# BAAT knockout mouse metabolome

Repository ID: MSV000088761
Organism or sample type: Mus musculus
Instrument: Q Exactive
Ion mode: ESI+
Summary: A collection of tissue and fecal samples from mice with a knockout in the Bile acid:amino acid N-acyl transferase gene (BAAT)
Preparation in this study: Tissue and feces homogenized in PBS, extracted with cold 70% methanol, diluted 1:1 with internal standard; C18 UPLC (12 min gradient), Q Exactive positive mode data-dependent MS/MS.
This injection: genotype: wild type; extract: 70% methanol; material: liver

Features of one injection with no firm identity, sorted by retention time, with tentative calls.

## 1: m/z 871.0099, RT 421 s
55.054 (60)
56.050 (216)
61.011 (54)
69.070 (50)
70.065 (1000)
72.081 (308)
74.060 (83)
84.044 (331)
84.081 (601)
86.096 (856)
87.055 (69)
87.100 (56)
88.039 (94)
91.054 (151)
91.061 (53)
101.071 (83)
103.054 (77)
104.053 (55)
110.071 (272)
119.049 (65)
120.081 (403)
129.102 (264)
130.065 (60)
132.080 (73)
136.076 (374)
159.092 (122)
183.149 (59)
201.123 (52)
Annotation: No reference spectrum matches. Formula: undetermined. Small ions: 159.092 C10H11N2+, 136.076 C8H10NO+, 132.080 C9H10N+, 130.065 C9H8N+, 110.071 C5H8N3+, 103.054 C8H7+, 101.071 C4H9N2O+, 91.054 C7H7+, 88.039 C3H6NO2+, 87.055 C3H7N2O+, 86.096 C5H12N+, 84.081 C5H10N+, 84.044 C4H6NO+, 74.060 C3H8NO+, 72.081 C4H10N+, 70.065 C4H8N+, 69.070 C5H9+, 56.050 C3H6N+, 55.054 C4H7+. Often a marker: 136.076 (tyrosine immonium), 110.071 (histidine immonium), 91.054 (benzyl or tropylium); isomers are possible.

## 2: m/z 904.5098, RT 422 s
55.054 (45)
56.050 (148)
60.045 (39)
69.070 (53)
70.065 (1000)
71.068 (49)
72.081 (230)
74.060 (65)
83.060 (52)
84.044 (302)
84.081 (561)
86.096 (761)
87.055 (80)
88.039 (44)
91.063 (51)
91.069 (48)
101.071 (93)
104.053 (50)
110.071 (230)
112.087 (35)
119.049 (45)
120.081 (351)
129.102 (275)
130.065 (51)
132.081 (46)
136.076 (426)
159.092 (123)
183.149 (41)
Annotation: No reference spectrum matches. Formula: undetermined. Small ions: 159.092 C10H11N2+, 136.076 C8H10NO+, 130.065 C9H8N+, 110.071 C5H8N3+, 101.071 C4H9N2O+, 87.055 C3H7N2O+, 86.096 C5H12N+, 84.081 C5H10N+, 84.044 C4H6NO+, 83.060 C4H7N2+, 74.060 C3H8NO+, 72.081 C4H10N+, 70.065 C4H8N+, 69.070 C5H9+, 56.050 C3H6N+. Often a marker: 136.076 (tyrosine immonium), 110.071 (histidine immonium), 86.096 (leucine or isoleucine immonium); isomers are possible.

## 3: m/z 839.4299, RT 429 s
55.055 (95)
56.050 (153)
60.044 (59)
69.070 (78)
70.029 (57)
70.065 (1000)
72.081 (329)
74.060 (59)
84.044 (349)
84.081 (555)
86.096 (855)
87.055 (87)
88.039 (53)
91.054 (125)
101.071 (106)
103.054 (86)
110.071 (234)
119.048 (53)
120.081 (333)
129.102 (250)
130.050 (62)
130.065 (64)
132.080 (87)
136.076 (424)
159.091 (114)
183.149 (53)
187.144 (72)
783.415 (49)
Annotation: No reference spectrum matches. Formula: undetermined. Small ions: 159.091 C10H11N2+, 136.076 C8H10NO+, 132.080 C9H10N+, 130.065 C9H8N+, 130.050 C5H8NO3+, 110.071 C5H8N3+, 103.054 C8H7+, 101.071 C4H9N2O+, 91.054 C7H7+, 88.039 C3H6NO2+, 87.055 C3H7N2O+, 86.096 C5H12N+, 84.081 C5H10N+, 84.044 C4H6NO+, 74.060 C3H8NO+, 72.081 C4H10N+, 70.065 C4H8N+, 70.029 C3H4NO+, 69.070 C5H9+, 60.044 C2H6NO+, 56.050 C3H6N+, 55.055 C4H7+. Often a marker: 136.076 (tyrosine immonium), 110.071 (histidine immonium), 86.096 (leucine or isoleucine immonium); isomers are possible.

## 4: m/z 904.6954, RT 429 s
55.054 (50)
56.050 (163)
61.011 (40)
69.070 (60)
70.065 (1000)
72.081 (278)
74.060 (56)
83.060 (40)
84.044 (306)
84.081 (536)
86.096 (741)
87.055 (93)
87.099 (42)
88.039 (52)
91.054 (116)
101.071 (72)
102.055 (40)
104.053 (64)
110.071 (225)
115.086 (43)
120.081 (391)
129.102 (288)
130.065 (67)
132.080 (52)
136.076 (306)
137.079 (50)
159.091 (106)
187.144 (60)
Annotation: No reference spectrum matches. Formula: undetermined. Small ions: 159.091 C10H11N2+, 136.076 C8H10NO+, 132.080 C9H10N+, 130.065 C9H8N+, 110.071 C5H8N3+, 101.071 C4H9N2O+, 91.054 C7H7+, 88.039 C3H6NO2+, 87.055 C3H7N2O+, 86.096 C5H12N+, 84.081 C5H10N+, 84.044 C4H6NO+, 74.060 C3H8NO+, 72.081 C4H10N+, 70.065 C4H8N+, 69.070 C5H9+, 56.050 C3H6N+. Often a marker: 136.076 (tyrosine immonium), 110.071 (histidine immonium), 86.096 (leucine or isoleucine immonium); isomers are possible.

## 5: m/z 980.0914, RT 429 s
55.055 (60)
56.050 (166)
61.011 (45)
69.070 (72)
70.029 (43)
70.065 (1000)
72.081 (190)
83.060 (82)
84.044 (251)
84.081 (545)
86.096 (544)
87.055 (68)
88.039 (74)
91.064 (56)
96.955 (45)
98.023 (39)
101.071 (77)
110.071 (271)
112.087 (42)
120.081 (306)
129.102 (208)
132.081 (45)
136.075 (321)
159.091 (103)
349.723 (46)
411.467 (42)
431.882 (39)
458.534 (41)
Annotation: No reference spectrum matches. Formula: undetermined. Small ions: 159.091 C10H11N2+, 136.075 C8H10NO+, 110.071 C5H8N3+, 101.071 C4H9N2O+, 88.039 C3H6NO2+, 87.055 C3H7N2O+, 86.096 C5H12N+, 84.081 C5H10N+, 84.044 C4H6NO+, 83.060 C4H7N2+, 72.081 C4H10N+, 70.065 C4H8N+, 69.070 C5H9+, 56.050 C3H6N+, 55.055 C4H7+. Often a marker: 136.075 (tyrosine immonium), 110.071 (histidine immonium), 86.096 (leucine or isoleucine immonium); isomers are possible.

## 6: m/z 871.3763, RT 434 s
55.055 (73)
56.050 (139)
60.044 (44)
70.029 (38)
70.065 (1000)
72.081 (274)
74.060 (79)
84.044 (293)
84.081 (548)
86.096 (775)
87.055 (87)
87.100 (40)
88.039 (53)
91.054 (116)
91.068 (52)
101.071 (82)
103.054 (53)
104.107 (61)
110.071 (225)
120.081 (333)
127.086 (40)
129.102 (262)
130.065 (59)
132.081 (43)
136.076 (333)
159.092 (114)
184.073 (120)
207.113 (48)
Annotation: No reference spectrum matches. Formula: undetermined. Small ions: 159.092 C10H11N2+, 136.076 C8H10NO+, 130.065 C9H8N+, 110.071 C5H8N3+, 104.107 C5H14NO+, 103.054 C8H7+, 101.071 C4H9N2O+, 91.054 C7H7+, 88.039 C3H6NO2+, 87.055 C3H7N2O+, 86.096 C5H12N+, 84.081 C5H10N+, 84.044 C4H6NO+, 74.060 C3H8NO+, 72.081 C4H10N+, 70.065 C4H8N+, 56.050 C3H6N+, 55.055 C4H7+. Often a marker: 136.076 (tyrosine immonium), 110.071 (histidine immonium), 84.081 (lysine or pipecolate immonium); isomers are possible.

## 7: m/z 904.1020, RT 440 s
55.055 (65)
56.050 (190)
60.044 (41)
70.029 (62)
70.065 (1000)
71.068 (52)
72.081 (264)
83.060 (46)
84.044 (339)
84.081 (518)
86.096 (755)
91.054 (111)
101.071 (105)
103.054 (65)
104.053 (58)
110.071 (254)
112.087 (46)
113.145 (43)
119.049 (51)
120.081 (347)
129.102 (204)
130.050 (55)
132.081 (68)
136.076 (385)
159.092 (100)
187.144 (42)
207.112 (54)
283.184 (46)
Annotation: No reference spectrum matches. Formula: undetermined. Small ions: 159.092 C10H11N2+, 136.076 C8H10NO+, 132.081 C9H10N+, 130.050 C5H8NO3+, 110.071 C5H8N3+, 103.054 C8H7+, 101.071 C4H9N2O+, 91.054 C7H7+, 86.096 C5H12N+, 84.081 C5H10N+, 84.044 C4H6NO+, 72.081 C4H10N+, 70.065 C4H8N+, 70.029 C3H4NO+, 56.050 C3H6N+, 55.055 C4H7+. Often a marker: 136.076 (tyrosine immonium), 110.071 (histidine immonium), 86.096 (leucine or isoleucine immonium); isomers are possible.

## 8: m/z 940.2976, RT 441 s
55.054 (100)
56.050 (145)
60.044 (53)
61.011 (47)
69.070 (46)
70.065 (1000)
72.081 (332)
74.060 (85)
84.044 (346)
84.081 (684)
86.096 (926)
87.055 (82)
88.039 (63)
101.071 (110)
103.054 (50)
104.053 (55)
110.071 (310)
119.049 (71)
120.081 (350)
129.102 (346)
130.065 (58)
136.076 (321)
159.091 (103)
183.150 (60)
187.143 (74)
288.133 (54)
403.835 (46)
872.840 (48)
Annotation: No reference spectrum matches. Formula: undetermined. Small ions: 159.091 C10H11N2+, 136.076 C8H10NO+, 130.065 C9H8N+, 110.071 C5H8N3+, 101.071 C4H9N2O+, 88.039 C3H6NO2+, 87.055 C3H7N2O+, 86.096 C5H12N+, 84.081 C5H10N+, 84.044 C4H6NO+, 74.060 C3H8NO+, 72.081 C4H10N+, 70.065 C4H8N+, 60.044 C2H6NO+, 56.050 C3H6N+, 55.054 C4H7+. Often a marker: 136.076 (tyrosine immonium), 110.071 (histidine immonium), 86.096 (leucine or isoleucine immonium); isomers are possible.

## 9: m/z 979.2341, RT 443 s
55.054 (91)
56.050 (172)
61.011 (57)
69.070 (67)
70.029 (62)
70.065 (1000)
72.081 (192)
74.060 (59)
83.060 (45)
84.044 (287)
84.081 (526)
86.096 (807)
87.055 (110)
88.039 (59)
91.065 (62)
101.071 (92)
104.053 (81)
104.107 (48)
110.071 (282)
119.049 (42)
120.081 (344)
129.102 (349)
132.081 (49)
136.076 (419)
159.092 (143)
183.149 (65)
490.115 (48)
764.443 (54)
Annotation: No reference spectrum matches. Formula: undetermined. Small ions: 159.092 C10H11N2+, 136.076 C8H10NO+, 110.071 C5H8N3+, 101.071 C4H9N2O+, 88.039 C3H6NO2+, 87.055 C3H7N2O+, 86.096 C5H12N+, 84.081 C5H10N+, 84.044 C4H6NO+, 74.060 C3H8NO+, 72.081 C4H10N+, 70.065 C4H8N+, 70.029 C3H4NO+, 69.070 C5H9+, 56.050 C3H6N+, 55.054 C4H7+. Often a marker: 136.076 (tyrosine immonium), 110.071 (histidine immonium), 86.096 (leucine or isoleucine immonium); isomers are possible.

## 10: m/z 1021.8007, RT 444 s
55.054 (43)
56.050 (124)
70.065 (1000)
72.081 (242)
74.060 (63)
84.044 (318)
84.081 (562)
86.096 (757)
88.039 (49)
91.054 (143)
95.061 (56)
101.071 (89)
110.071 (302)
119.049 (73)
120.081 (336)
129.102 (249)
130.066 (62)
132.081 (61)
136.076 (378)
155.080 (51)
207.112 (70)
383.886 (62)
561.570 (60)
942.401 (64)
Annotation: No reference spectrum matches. Formula: undetermined. Small ions: 136.076 C8H10NO+, 132.081 C9H10N+, 130.066 C9H8N+, 110.071 C5H8N3+, 101.071 C4H9N2O+, 95.061 C5H7N2+, 91.054 C7H7+, 86.096 C5H12N+, 84.081 C5H10N+, 84.044 C4H6NO+, 74.060 C3H8NO+, 72.081 C4H10N+, 70.065 C4H8N+, 56.050 C3H6N+. Often a marker: 136.076 (tyrosine immonium), 110.071 (histidine immonium), 86.096 (leucine or isoleucine immonium); isomers are possible.

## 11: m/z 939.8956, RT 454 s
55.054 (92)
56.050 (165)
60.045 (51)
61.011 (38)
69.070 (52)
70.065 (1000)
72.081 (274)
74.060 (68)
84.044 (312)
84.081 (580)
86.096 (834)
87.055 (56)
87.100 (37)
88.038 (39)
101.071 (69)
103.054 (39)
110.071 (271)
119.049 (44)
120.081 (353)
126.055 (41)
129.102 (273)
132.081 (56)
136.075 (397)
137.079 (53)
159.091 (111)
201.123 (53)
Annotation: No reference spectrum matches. Formula: undetermined. Small ions: 159.091 C10H11N2+, 136.075 C8H10NO+, 132.081 C9H10N+, 110.071 C5H8N3+, 101.071 C4H9N2O+, 87.055 C3H7N2O+, 86.096 C5H12N+, 84.081 C5H10N+, 84.044 C4H6NO+, 74.060 C3H8NO+, 72.081 C4H10N+, 70.065 C4H8N+, 69.070 C5H9+, 60.045 C2H6NO+, 56.050 C3H6N+, 55.054 C4H7+. Often a marker: 136.075 (tyrosine immonium), 110.071 (histidine immonium), 86.096 (leucine or isoleucine immonium); isomers are possible.

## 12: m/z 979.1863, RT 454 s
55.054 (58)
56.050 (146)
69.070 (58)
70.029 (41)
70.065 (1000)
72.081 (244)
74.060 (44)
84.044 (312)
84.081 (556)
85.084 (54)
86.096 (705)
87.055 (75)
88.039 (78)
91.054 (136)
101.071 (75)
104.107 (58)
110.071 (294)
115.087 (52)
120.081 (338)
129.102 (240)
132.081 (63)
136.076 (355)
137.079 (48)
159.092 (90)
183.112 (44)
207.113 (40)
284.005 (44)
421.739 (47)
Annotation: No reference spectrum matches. Formula: undetermined. Small ions: 159.092 C10H11N2+, 136.076 C8H10NO+, 132.081 C9H10N+, 115.087 C5H11N2O+, 110.071 C5H8N3+, 104.107 C5H14NO+, 101.071 C4H9N2O+, 91.054 C7H7+, 88.039 C3H6NO2+, 87.055 C3H7N2O+, 86.096 C5H12N+, 84.081 C5H10N+, 84.044 C4H6NO+, 72.081 C4H10N+, 70.065 C4H8N+, 69.070 C5H9+, 56.050 C3H6N+, 55.054 C4H7+. Often a marker: 136.076 (tyrosine immonium), 110.071 (histidine immonium), 86.096 (leucine or isoleucine immonium); isomers are possible.

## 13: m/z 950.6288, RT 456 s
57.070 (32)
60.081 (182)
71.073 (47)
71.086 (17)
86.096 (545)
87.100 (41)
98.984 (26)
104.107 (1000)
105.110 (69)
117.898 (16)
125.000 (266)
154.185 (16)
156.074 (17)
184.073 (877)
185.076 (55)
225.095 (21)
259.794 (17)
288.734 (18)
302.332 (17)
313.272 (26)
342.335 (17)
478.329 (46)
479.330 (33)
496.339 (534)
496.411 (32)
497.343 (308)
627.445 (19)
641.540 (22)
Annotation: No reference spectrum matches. Formula: undetermined. Small ions: 104.107 C5H14NO+, 86.096 C5H12N+, 60.081 C3H10N+. Often a marker: 104.107 (choline); isomers are possible.

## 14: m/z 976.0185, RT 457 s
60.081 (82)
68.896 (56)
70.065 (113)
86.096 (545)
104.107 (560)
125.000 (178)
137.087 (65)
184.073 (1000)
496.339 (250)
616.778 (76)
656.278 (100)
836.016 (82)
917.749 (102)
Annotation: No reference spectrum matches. Formula: undetermined. Small ions: 104.107 C5H14NO+, 86.096 C5H12N+, 70.065 C4H8N+, 60.081 C3H10N+. Often a marker: 104.107 (choline); isomers are possible.

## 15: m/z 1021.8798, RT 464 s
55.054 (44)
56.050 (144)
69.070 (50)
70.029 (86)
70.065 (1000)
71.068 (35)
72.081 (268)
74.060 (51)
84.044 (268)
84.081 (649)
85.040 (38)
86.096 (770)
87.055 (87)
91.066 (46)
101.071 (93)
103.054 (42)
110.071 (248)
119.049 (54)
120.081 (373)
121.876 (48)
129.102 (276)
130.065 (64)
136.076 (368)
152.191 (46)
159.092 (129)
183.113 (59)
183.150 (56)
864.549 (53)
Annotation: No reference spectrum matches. Formula: undetermined. Small ions: 159.092 C10H11N2+, 136.076 C8H10NO+, 130.065 C9H8N+, 110.071 C5H8N3+, 101.071 C4H9N2O+, 87.055 C3H7N2O+, 86.096 C5H12N+, 84.081 C5H10N+, 84.044 C4H6NO+, 74.060 C3H8NO+, 72.081 C4H10N+, 70.065 C4H8N+, 70.029 C3H4NO+, 69.070 C5H9+, 56.050 C3H6N+. Often a marker: 136.076 (tyrosine immonium), 110.071 (histidine immonium), 86.096 (leucine or isoleucine immonium); isomers are possible.

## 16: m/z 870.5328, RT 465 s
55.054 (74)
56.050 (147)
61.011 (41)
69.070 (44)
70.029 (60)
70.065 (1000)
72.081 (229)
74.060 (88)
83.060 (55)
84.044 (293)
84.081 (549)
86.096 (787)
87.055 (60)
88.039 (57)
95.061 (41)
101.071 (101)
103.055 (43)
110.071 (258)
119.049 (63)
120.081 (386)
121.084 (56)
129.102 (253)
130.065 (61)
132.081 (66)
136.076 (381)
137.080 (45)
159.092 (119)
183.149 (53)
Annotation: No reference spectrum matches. Formula: undetermined. Small ions: 159.092 C10H11N2+, 136.076 C8H10NO+, 132.081 C9H10N+, 130.065 C9H8N+, 110.071 C5H8N3+, 101.071 C4H9N2O+, 88.039 C3H6NO2+, 87.055 C3H7N2O+, 86.096 C5H12N+, 84.081 C5H10N+, 84.044 C4H6NO+, 83.060 C4H7N2+, 74.060 C3H8NO+, 72.081 C4H10N+, 70.065 C4H8N+, 70.029 C3H4NO+, 56.050 C3H6N+, 55.054 C4H7+. Often a marker: 136.076 (tyrosine immonium), 110.071 (histidine immonium), 86.096 (leucine or isoleucine immonium); isomers are possible.

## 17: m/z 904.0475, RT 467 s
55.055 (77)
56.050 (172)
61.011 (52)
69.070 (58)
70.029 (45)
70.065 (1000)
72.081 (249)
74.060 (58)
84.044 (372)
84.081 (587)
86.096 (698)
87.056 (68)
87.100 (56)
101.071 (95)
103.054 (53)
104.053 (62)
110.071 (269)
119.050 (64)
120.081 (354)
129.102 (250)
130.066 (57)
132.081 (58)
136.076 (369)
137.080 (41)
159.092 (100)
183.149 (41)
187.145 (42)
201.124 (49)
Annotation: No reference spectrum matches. Formula: undetermined. Small ions: 136.076 C8H10NO+, 132.081 C9H10N+, 110.071 C5H8N3+, 103.054 C8H7+, 101.071 C4H9N2O+, 87.056 C3H7N2O+, 86.096 C5H12N+, 84.081 C5H10N+, 84.044 C4H6NO+, 74.060 C3H8NO+, 72.081 C4H10N+, 70.065 C4H8N+, 69.070 C5H9+, 56.050 C3H6N+, 55.055 C4H7+. Often a marker: 136.076 (tyrosine immonium), 110.071 (histidine immonium), 86.096 (leucine or isoleucine immonium); isomers are possible.

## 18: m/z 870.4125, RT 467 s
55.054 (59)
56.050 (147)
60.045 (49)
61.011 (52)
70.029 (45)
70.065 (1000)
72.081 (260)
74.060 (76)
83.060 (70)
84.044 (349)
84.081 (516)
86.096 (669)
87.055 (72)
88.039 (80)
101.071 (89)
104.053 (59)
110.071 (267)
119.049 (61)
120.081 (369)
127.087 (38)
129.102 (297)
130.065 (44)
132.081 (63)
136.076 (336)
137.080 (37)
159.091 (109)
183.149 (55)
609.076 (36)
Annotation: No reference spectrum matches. Formula: undetermined. Small ions: 159.091 C10H11N2+, 136.076 C8H10NO+, 132.081 C9H10N+, 110.071 C5H8N3+, 101.071 C4H9N2O+, 88.039 C3H6NO2+, 87.055 C3H7N2O+, 86.096 C5H12N+, 84.081 C5H10N+, 84.044 C4H6NO+, 83.060 C4H7N2+, 74.060 C3H8NO+, 72.081 C4H10N+, 70.065 C4H8N+, 56.050 C3H6N+, 55.054 C4H7+. Often a marker: 136.076 (tyrosine immonium), 110.071 (histidine immonium), 86.096 (leucine or isoleucine immonium); isomers are possible.

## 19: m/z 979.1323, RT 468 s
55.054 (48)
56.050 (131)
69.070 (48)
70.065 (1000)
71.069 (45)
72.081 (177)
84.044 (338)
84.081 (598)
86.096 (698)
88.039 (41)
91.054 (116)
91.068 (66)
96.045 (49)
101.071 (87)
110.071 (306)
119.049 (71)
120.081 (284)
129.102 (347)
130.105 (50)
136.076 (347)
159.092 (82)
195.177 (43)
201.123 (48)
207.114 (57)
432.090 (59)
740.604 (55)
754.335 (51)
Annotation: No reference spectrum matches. Formula: undetermined. Small ions: 159.092 C10H11N2+, 136.076 C8H10NO+, 110.071 C5H8N3+, 101.071 C4H9N2O+, 91.054 C7H7+, 86.096 C5H12N+, 84.081 C5H10N+, 84.044 C4H6NO+, 72.081 C4H10N+, 70.065 C4H8N+, 56.050 C3H6N+. Often a marker: 136.076 (tyrosine immonium), 110.071 (histidine immonium), 86.096 (leucine or isoleucine immonium); isomers are possible.

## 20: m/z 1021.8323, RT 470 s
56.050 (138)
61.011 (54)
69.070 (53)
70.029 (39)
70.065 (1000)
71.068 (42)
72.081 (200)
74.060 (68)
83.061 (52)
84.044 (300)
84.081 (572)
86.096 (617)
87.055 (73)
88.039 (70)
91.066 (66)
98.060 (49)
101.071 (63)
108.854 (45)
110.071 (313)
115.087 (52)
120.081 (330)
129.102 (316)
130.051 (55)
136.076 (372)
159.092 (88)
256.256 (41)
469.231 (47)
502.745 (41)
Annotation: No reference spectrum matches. Formula: undetermined. Small ions: 159.092 C10H11N2+, 136.076 C8H10NO+, 115.087 C5H11N2O+, 110.071 C5H8N3+, 101.071 C4H9N2O+, 88.039 C3H6NO2+, 87.055 C3H7N2O+, 86.096 C5H12N+, 84.081 C5H10N+, 84.044 C4H6NO+, 83.061 C4H7N2+, 74.060 C3H8NO+, 72.081 C4H10N+, 70.065 C4H8N+, 69.070 C5H9+, 56.050 C3H6N+. Often a marker: 136.076 (tyrosine immonium), 110.071 (histidine immonium), 86.096 (leucine or isoleucine immonium); isomers are possible.
